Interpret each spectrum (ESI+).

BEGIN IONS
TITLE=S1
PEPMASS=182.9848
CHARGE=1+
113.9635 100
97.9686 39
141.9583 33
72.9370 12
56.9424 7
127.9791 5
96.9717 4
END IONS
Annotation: Reads as inorganic or metal-containing ion. Retention time: 0.9 min.

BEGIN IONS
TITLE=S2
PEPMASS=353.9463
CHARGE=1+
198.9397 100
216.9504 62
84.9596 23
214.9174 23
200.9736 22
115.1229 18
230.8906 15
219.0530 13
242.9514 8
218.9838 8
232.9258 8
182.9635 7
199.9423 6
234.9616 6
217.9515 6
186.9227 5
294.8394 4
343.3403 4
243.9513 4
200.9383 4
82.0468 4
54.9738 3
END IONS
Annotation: Reads as inorganic or metal-containing ion. Retention time: 0.9 min.

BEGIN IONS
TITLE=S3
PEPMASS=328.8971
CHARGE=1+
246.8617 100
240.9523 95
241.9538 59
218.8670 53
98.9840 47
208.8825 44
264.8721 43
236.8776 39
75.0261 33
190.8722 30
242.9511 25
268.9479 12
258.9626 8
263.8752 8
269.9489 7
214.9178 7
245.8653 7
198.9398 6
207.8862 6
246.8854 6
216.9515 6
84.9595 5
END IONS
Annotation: Reads as inorganic or metal-containing ion. Retention time: 0.9 min.

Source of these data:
Listed for the study as a whole: Aspergillaceae sp., Meruliaceae sp.
Instrument: Q Exactive Plus
Study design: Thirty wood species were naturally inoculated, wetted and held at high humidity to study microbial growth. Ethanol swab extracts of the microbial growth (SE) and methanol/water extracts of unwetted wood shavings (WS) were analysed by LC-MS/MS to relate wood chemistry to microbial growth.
Method: reverse phase LC-MS/MS, Q Exactive Plus
Extract: ethanol swab extract
Material: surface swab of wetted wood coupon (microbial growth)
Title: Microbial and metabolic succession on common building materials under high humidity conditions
Tags: metabolomics, built environment, wood
